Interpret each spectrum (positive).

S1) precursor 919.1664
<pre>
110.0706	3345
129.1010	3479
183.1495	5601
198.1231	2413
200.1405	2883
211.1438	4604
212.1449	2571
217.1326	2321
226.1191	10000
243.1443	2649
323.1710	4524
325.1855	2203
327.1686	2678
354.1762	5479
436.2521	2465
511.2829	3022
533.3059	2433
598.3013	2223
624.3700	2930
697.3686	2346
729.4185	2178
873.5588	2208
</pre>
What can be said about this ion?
Small ions: 110.0706 C5H8N3+. RT = 301 s

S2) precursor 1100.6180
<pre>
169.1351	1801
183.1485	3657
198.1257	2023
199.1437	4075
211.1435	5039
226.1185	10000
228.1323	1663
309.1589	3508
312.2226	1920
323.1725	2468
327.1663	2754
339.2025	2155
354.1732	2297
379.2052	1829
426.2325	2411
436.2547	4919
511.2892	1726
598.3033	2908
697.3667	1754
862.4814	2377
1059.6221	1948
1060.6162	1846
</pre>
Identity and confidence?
Tentative composition C56H82N11O12+. Another ion of the same compound would help confirm this. (p = 0.54). RT = 304 s.
Peaks:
183.1485: C10H19N2O+
199.1437: C10H19N2O2+
211.1435: C11H19N2O2+
226.1185: C10H16N3O3+
309.1589: C19H21N2O2+
354.1732: C10H24N7O7+

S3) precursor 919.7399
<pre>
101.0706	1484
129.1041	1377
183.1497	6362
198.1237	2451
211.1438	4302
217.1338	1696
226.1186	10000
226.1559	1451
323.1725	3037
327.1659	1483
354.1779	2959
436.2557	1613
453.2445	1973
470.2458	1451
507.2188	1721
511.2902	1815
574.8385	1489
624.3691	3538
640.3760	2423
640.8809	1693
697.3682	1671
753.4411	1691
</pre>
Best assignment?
Small ions: 101.0706 C4H9N2O+. RT = 310 s

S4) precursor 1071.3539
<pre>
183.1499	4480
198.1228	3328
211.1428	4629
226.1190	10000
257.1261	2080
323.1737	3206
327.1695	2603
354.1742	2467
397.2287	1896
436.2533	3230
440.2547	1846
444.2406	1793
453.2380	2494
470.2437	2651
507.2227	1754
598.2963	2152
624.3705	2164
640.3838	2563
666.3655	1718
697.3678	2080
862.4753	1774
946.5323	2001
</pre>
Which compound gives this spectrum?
No confident match or formula. RT = 313 s

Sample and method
Sample origin: Homo sapiens
MS platform: maXis
Sample metadata: extract: methanol-water (4:1); method: positive ESI, C18 RP-UPLC, maXis Impact, 5 uL injection; clinical group: healthy; material: breast milk
Tags: breast milk, GNPS, SEED CMI
Accession: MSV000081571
